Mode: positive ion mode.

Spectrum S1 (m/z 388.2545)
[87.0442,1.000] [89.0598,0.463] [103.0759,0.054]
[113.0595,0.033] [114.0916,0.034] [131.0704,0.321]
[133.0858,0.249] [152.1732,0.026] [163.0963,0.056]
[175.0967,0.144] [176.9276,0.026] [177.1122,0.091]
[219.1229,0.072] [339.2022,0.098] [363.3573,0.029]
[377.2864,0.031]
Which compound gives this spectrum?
Tentatively COC(COCCOCCOCCOCCOCCOCCO)OC or a related isomer (C16H34O9, [M+NH4]+). Likely class: Organooxygen compounds. RT 4.1 min.
Fragment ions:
  339.2022 C15H31O8+ loss of CH7NO
  177.1122 C8H17O4+
  175.0967 C8H15O4+
  163.0963 C7H15O4+
  133.0858 C6H13O3+
  131.0704 C6H11O3+
  103.0759 C5H11O2+
  89.0598 C4H9O2+
  87.0442 C4H7O2+
Structure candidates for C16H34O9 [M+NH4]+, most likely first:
  Octaethylene glycol, OCCOCCOCCOCCOCCOCCOCCOCCO: 0.30
  COC(COCCOCCOCCOCCOCCOCCO)OC: 0.15
  something else: 0.55

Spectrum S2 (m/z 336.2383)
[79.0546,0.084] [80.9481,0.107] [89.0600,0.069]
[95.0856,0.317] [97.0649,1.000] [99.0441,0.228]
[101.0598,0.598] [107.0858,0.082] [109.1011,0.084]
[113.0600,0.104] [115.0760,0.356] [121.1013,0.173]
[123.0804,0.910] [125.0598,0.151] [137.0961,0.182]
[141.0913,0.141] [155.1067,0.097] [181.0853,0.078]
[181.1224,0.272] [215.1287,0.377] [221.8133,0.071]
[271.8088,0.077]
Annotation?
Ion C16H34NO6+, likely [M+NH4]+ of C16H30O6; structure open. RT 4.2 min.
Fragment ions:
  181.1224 C11H17O2+
  181.0853 C10H13O3+
  155.1067 C9H15O2+
  141.0913 C8H13O2+
  137.0961 C9H13O+
  125.0598 C7H9O2+
  123.0804 C8H11O+
  121.1013 C9H13+
  115.0760 C6H11O2+
  113.0600 C6H9O2+
  109.1011 C8H13+
  107.0858 C8H11+
  101.0598 C5H9O2+
  99.0441 C5H7O2+
  97.0649 C6H9O+
  95.0856 C7H11+
  89.0600 C4H9O2+
  79.0546 C6H7+

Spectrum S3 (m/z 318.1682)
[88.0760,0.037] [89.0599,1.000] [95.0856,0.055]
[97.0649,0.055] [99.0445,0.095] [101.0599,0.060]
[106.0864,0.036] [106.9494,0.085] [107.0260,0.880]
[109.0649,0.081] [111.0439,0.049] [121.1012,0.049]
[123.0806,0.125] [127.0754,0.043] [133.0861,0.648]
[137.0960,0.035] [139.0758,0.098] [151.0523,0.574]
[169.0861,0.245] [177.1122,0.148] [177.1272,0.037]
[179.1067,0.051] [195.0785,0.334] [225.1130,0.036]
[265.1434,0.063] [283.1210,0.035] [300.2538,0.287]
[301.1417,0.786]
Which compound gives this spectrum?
Tentatively OCCOCCOCCOCCOCCOCCCl (C12H25ClO6, [M+NH4]+). Likely class: Organooxygen compounds. RT 4.4 min.
Fragment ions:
  301.1417 C12H26ClO6+ loss of NH3
  169.0861 C9H13O3+
  151.0523 C6H12ClO2+
  139.0758 C8H11O2+
  133.0861 C6H13O3+
  127.0754 C7H11O2+
  123.0806 C8H11O+
  121.1012 C9H13+
  111.0439 C6H7O2+
  109.0649 C7H9O+
  107.0260 C4H8ClO+
  101.0599 C5H9O2+
  99.0445 C5H7O2+
  97.0649 C6H9O+
  95.0856 C7H11+
  89.0599 C4H9O2+
Structure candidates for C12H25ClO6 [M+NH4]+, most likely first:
  OCCOCCOCCOCCOCCOCCCl: 0.53
  something else: 0.47

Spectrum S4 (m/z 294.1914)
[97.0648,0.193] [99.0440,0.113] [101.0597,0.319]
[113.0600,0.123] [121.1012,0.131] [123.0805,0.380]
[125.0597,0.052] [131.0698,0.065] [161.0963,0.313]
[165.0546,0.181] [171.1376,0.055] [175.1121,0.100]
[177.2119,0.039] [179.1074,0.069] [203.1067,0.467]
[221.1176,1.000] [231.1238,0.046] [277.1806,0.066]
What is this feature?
Tentative composition C13H28NO6+. Another ion of the same compound would help confirm this. Much of the strong signal is not assigned to this ion. RT 4.0 min.

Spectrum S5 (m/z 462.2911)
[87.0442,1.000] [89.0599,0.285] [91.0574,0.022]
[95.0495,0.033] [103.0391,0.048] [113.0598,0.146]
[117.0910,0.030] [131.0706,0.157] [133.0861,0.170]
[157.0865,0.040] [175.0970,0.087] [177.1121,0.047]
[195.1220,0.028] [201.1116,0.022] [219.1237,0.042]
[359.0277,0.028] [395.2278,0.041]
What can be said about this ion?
Ion C19H44NO11+, likely [M+NH4]+ of C19H40O11; structure open. Likely class: Organooxygen compounds. RT 3.9 min.
Fragment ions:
  395.2278 C18H35O9+ loss of CH9NO2
  219.1237 C10H19O5+
  177.1121 C8H17O4+
  175.0970 C8H15O4+
  133.0861 C6H13O3+
  131.0706 C6H11O3+
  113.0598 C6H9O2+
  103.0391 C4H7O3+
  89.0599 C4H9O2+
  87.0442 C4H7O2+
Structure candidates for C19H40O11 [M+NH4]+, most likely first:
  COC(O)COCCOCCOCCOCCOCCOCCOCCOCCO: 0.18
  OCCOCCOCCOCCOCCOCCOCCOCCOCCOCO: 0.05
  something else: 0.77

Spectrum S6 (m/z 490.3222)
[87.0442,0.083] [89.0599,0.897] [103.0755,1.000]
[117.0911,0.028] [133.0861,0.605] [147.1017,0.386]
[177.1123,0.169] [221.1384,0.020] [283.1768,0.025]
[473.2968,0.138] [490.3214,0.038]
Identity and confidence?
[M+NH4]+ of C21H44O11, probably COCCOCCOCCOCCOCCOCCOCCOCCOCCOCCO. Likely class: Organooxygen compounds. RT 4.5 min.
Fragment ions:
  490.3214 precursor
  473.2968 C21H45O11+ loss of NH3
  177.1123 C8H17O4+
  147.1017 C7H15O3+
  133.0861 C6H13O3+
  103.0755 C5H11O2+
  89.0599 C4H9O2+
  87.0442 C4H7O2+
Structure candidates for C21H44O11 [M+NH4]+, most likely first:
  COCCOCCOCCOCCOCCOCCOCCOCCOCCOCCO: 0.75
  something else: 0.25

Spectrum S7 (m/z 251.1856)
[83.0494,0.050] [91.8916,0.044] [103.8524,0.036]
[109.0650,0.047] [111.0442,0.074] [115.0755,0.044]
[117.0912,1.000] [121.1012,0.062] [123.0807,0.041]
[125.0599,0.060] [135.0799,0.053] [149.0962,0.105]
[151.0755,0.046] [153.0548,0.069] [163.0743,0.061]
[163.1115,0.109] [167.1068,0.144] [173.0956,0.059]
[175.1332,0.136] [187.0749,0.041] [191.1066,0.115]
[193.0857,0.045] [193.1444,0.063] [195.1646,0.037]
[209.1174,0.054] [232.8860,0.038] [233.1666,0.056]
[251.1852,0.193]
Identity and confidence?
Tentative composition C12H27O5+. RT 4.4 min.
Fragment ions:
  251.1852 precursor
  193.1444 C9H21O4+ loss of C3H6O
  175.1332 C9H19O3+ loss of C3H8O2
  167.1068 C10H15O2+ loss of C2H12O3
  163.1115 C11H15O+ loss of CH12O4
  149.0962 C10H13O+
  135.0799 C9H11O+
  125.0599 C7H9O2+
  123.0807 C8H11O+
  121.1012 C9H13+
  117.0912 C6H13O2+
  115.0755 C6H11O2+
  111.0442 C6H7O2+
  109.0650 C7H9O+
  83.0494 C5H7O+

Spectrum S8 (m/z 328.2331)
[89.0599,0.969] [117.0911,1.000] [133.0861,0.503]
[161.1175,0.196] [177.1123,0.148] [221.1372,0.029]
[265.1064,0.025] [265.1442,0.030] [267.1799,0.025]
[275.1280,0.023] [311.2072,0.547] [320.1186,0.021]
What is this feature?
[M+NH4]+ of C14H30O7, probably CCOCCOCCOCCOCCOCCOCCO. Likely class: Organooxygen compounds. RT 4.1 min.
Fragment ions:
  311.2072 C14H31O7+ loss of NH3
  177.1123 C8H17O4+
  161.1175 C8H17O3+
  133.0861 C6H13O3+
  117.0911 C6H13O2+
  89.0599 C4H9O2+
Structure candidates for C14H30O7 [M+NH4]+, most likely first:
  CCOCCOCCOCCOCCOCCOCCO: 0.73
  something else: 0.27

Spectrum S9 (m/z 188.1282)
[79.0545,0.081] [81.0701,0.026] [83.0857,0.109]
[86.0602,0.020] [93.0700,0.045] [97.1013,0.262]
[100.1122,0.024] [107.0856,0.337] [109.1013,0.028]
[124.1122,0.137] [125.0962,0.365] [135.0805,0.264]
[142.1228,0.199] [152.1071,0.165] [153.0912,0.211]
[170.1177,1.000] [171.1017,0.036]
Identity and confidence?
Tentatively 9-amino-9-oxononanoic acid, NC(=O)CCCCCCCC(=O)O (C9H17NO3, [M+H]+). Likely class: Fatty Acyls. RT 3.9 min.
Fragment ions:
  170.1177 C9H16NO2+ loss of H2O
  153.0912 C9H13O2+ loss of H2O + NH3
  152.1071 C9H14NO+ loss of 2 H2O
  142.1228 C8H16NO+ loss of CH2O2
  135.0805 C9H11O+ loss of 2 H2O + NH3
  125.0962 C8H13O+ loss of CH5NO2
  124.1122 C8H14N+ loss of CH2O2 + H2O
  107.0856 C8H11+ loss of CH7NO3
  97.1013 C7H13+ loss of C2H5NO3
  93.0700 C7H9+ loss of C2H9NO3
  83.0857 C6H11+
  79.0545 C6H7+
Structure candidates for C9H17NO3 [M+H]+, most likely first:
  9-amino-9-oxononanoic acid, NC(=O)CCCCCCCC(=O)O: 0.53
  8-amino-7-oxononanoic acid, CC(N)C(=O)CCCCCC(=O)O: 0.07
  8-amino-2-methyl-8-oxooctanoic acid, CC(CCCCCC(N)=O)C(=O)O: 0.05
  something else: 0.35

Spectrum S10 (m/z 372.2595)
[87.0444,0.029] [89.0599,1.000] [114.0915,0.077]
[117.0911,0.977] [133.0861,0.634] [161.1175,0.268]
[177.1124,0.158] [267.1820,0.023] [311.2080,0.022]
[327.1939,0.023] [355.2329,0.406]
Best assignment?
[M+NH4]+ of C16H34O8, probably CCOCCOCCOCCOCCOCCOCCOCCO. Likely class: Organooxygen compounds. RT 4.4 min.
Fragment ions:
  355.2329 C16H35O8+ loss of NH3
  177.1124 C8H17O4+
  161.1175 C8H17O3+
  133.0861 C6H13O3+
  117.0911 C6H13O2+
  89.0599 C4H9O2+
Structure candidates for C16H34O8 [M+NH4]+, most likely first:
  CCOCCOCCOCCOCCOCCOCCOCCO: 0.71
  something else: 0.29

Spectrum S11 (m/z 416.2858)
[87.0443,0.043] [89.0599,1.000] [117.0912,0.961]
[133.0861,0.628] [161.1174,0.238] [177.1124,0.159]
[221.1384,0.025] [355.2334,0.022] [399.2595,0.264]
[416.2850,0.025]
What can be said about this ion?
[M+NH4]+ of C18H38O9, probably 3,6,9,12,15,18,21,24-octaoxahexacosan-1-ol, CCOCCOCCOCCOCCOCCOCCOCCOCCO. Likely class: Organooxygen compounds. RT 4.6 min.
Fragment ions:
  416.2850 precursor
  399.2595 C18H39O9+ loss of NH3
  177.1124 C8H17O4+
  161.1174 C8H17O3+
  133.0861 C6H13O3+
  117.0912 C6H13O2+
  89.0599 C4H9O2+
  87.0443 C4H7O2+
Structure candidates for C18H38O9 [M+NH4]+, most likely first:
  3,6,9,12,15,18,21,24-octaoxahexacosan-1-ol, CCOCCOCCOCCOCCOCCOCCOCCOCCO: 0.72
  something else: 0.28

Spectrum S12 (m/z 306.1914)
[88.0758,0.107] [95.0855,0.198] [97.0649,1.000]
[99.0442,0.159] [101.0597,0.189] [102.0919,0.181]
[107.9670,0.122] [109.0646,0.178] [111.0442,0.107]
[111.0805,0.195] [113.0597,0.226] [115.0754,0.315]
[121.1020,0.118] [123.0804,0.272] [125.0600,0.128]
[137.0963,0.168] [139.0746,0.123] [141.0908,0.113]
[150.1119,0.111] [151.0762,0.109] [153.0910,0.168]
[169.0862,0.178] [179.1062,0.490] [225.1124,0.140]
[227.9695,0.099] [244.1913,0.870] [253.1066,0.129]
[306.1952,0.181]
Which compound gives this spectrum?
Tentative composition C14H28NO6+. RT 4.0 min.
Fragment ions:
  306.1952 precursor
  244.1913 C13H26NO3+ loss of CH2O3
  225.1124 C12H17O4+ loss of C2H11NO2
  179.1062 C11H15O2+
  153.0910 C9H13O2+
  151.0762 C9H11O2+
  150.1119 C6H16NO3+
  141.0908 C8H13O2+
  139.0746 C8H11O2+
  137.0963 C9H13O+
  125.0600 C7H9O2+
  123.0804 C8H11O+
  121.1020 C9H13+
  115.0754 C6H11O2+
  113.0597 C6H9O2+
  111.0805 C7H11O+
  111.0442 C6H7O2+
  109.0646 C7H9O+
  102.0919 C5H12NO+
  101.0597 C5H9O2+
  99.0442 C5H7O2+
  97.0649 C6H9O+
  95.0855 C7H11+
  88.0758 C4H10NO+

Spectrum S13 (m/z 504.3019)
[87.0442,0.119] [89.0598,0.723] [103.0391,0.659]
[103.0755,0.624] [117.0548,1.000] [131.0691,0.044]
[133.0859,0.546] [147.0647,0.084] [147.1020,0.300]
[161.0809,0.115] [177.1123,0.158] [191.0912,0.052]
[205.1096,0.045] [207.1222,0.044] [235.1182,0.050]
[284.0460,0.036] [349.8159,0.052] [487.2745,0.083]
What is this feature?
[M+NH4]+ of C21H42O12, probably COC(=O)COCCOCCOCCOCCOCCOCCOCCOCCOCCO. Likely class: Carboxylic acids and derivatives. RT 4.6 min.
Fragment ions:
  487.2745 C21H43O12+ loss of NH3
  235.1182 C10H19O6+
  207.1222 C9H19O5+
  191.0912 C8H15O5+
  177.1123 C8H17O4+
  161.0809 C7H13O4+
  147.1020 C7H15O3+
  147.0647 C6H11O4+
  133.0859 C6H13O3+
  117.0548 C5H9O3+
  103.0755 C5H11O2+
  103.0391 C4H7O3+
  89.0598 C4H9O2+
  87.0442 C4H7O2+
Structure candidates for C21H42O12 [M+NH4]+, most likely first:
  COC(=O)COCCOCCOCCOCCOCCOCCOCCOCCOCCO: 0.74
  something else: 0.26

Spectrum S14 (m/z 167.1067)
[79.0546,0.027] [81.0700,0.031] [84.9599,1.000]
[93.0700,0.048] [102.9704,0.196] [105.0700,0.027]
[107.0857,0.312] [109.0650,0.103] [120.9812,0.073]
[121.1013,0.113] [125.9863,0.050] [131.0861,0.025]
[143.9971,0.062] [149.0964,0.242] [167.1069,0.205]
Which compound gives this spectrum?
Composition C10H15O2+; not identified further. RT 4.5 min.

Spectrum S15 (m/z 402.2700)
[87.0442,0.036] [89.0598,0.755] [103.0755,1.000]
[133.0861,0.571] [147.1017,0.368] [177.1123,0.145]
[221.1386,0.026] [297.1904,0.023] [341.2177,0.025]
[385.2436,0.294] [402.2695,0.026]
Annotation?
[M+NH4]+ of C17H36O9, probably COCCOCCOCCOCCOCCOCCOCCOCCO. Likely class: Organooxygen compounds. RT 4.1 min.
Fragment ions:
  402.2695 precursor
  385.2436 C17H37O9+ loss of NH3
  177.1123 C8H17O4+
  147.1017 C7H15O3+
  133.0861 C6H13O3+
  103.0755 C5H11O2+
  89.0598 C4H9O2+
Structure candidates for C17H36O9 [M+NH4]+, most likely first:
  COCCOCCOCCOCCOCCOCCOCCOCCO: 0.77
  something else: 0.23

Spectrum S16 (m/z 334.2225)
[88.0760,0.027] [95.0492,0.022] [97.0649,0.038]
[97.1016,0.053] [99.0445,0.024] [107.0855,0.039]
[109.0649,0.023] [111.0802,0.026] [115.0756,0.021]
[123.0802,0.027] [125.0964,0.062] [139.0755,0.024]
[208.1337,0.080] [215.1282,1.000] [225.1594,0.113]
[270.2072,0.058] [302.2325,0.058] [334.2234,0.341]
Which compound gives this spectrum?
Tentative composition C16H32NO6+. RT 3.9 min.
Fragment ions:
  334.2234 precursor
  270.2072 C15H28NO3+ loss of CH2O2 + H2O
  215.1282 C11H19O4+
  125.0964 C8H13O+
  97.1016 C7H13+

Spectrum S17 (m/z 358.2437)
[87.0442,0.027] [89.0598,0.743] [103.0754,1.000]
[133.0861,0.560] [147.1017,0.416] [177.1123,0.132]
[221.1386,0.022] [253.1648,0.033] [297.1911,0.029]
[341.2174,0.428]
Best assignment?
[M+NH4]+ of C15H32O8, probably COCCOCCOCCOCCOCCOCCOCCO. Likely class: Organooxygen compounds. RT 3.9 min.
Fragment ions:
  341.2174 C15H33O8+ loss of NH3
  177.1123 C8H17O4+
  147.1017 C7H15O3+
  133.0861 C6H13O3+
  103.0754 C5H11O2+
  89.0598 C4H9O2+
Structure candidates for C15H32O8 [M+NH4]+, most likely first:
  COCCOCCOCCOCCOCCOCCOCCO: 0.76
  something else: 0.24

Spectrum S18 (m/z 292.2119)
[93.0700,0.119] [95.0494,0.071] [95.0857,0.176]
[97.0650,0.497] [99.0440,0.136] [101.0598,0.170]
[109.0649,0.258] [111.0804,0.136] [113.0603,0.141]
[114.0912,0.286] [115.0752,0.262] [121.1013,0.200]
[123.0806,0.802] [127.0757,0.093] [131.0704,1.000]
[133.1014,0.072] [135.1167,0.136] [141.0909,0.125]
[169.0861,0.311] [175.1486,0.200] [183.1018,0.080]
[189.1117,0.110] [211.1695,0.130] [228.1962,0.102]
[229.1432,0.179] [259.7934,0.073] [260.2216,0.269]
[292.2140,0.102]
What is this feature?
Tentative composition C14H30NO5+. RT 4.0 min.
Fragment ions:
  292.2140 precursor
  229.1432 C12H21O4+ loss of C2H9NO
  228.1962 C13H26NO2+ loss of CH2O2 + H2O
  211.1695 C13H23O2+ loss of CH7NO3
  189.1117 C9H17O4+
  175.1486 C13H19+
  141.0909 C8H13O2+
  135.1167 C10H15+
  133.1014 C10H13+
  131.0704 C6H11O3+
  127.0757 C7H11O2+
  123.0806 C8H11O+
  121.1013 C9H13+
  115.0752 C6H11O2+
  113.0603 C6H9O2+
  111.0804 C7H11O+
  109.0649 C7H9O+
  101.0598 C5H9O2+
  99.0440 C5H7O2+
  97.0650 C6H9O+
  95.0857 C7H11+
  95.0494 C6H7O+
  93.0700 C7H9+

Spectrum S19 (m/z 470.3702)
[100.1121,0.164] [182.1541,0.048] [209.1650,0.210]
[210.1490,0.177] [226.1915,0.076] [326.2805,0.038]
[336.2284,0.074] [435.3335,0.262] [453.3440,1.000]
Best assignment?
Tentatively O=C1CCCCC(=O)NCCCCCCNC(=O)CCCCC(=O)NCCCCCCN1 (C24H44N4O4, [M+NH4]+). Likely class: Lactams. RT 4.5 min.
Fragment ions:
  453.3440 C24H45N4O4+ loss of NH3
  435.3335 C24H43N4O3+ loss of H2O + NH3
  226.1915 C12H24N3O+
  210.1490 C12H20NO2+
  209.1650 C12H21N2O+
  182.1541 C11H20NO+
  100.1121 C6H14N+
Structure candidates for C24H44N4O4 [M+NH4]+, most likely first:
  O=C1CCCCC(=O)NCCCCCCNC(=O)CCCCC(=O)NCCCCCCN1: 0.68
  something else: 0.32

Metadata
Source given for the study: Ocean Environmental Samples
Instrument: Q Exactive
Study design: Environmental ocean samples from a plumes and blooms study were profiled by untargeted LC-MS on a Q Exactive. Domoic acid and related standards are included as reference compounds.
Sample: method: Q Exactive LC-MS
Study: 220420 PlumesBlooms EnvMetabOrbi
Tags: Ocean
